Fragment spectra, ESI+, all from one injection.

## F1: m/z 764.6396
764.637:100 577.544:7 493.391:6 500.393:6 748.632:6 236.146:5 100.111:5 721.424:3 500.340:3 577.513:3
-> Ion formula probably C46H86NO7+. This scan alone may not settle the call. Eluted at 13.5 min.

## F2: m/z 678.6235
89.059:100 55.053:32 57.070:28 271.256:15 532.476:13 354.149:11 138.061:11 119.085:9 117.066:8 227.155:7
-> By mass alone: 119.085 C9H11+, 89.059 C4H9O2+, 57.070 C4H9+. Possible markers: 89.059 (polyethylene glycol unit). No formula scored well. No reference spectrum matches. Eluted at 13.5 min.

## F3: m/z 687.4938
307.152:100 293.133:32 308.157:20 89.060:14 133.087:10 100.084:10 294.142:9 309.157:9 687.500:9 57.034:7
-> By mass alone: 89.060 C4H9O2+, 57.034 C3H5O+. No formula scored well. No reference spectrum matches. Eluted at 13.5 min.

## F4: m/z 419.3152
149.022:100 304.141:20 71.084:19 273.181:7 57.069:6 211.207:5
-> [M+H]+ of C26H42O4; a weak lead is Diisononyl phthalate, CC(C)CCCCCCOC(=O)c1ccccc1C(=O)OCCCCCCC(C)C or something close to it. Eluted at 13.5 min.

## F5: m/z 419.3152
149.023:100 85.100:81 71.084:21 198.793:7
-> Ion C26H43O4+, likely [M+H]+ of C26H42O4; structure open. Class: Benzene and substituted derivatives. This scan alone may not settle the call. Confidence 0.92. Eluted at 13.5 min.
Ranked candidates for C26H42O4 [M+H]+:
- 30% Diisononyl phthalate, CC(C)CCCCCCOC(=O)c1ccccc1C(=O)OCCCCCCC(C)C
- 8% Bis(3,5,5-trimethylhexyl) phthalate, CC(CCOC(=O)c1ccccc1C(=O)OCCC(C)CC(C)(C)C)CC(C)(C)C
- 5% Maxacalcitol, C=C1C(=CC=C2CCCC3(C)C2CCC3C(C)OCCC(C)(C)O)CC(O)CC1O
- 3% bis(2,4-dimethylheptyl) benzene-1,2-dicarboxylate, CCCC(C)CC(C)COC(=O)c1ccccc1C(=O)OCC(C)CC(C)CCC
- 3% CC(C)CCCCCCCOC(=O)c1ccccc1C(=O)OCCCCCC(C)C
- 51% something else
Peaks:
- m/z 149.023 C8H5O3+
- m/z 85.100 C6H13+

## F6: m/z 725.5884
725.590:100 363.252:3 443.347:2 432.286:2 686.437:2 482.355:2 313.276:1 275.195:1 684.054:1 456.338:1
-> Ion formula probably C41H82NaO8+. Another ion of the same compound would help confirm this. Eluted at 13.5 min.

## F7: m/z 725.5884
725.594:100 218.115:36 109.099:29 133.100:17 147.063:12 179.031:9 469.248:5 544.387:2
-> Ion C41H82NaO8+, likely [M+Na]+ of C41H82O8; structure open. Another ion of the same compound would help confirm this. Confidence 0.75. Eluted at 13.5 min.

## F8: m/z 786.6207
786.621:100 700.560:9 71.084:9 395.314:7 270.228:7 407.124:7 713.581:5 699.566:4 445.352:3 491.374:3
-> Ion formula probably C46H85NNaO7+. Another ion of the same compound would help confirm this. Eluted at 13.5 min.

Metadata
Organism or sample type: Tunicata
MS platform: 6545 Q-TOF LC/MS
Preparation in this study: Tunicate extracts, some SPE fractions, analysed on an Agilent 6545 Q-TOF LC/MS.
Method: Agilent 6545 Q-TOF LC/MS
Material: tunicate
Project: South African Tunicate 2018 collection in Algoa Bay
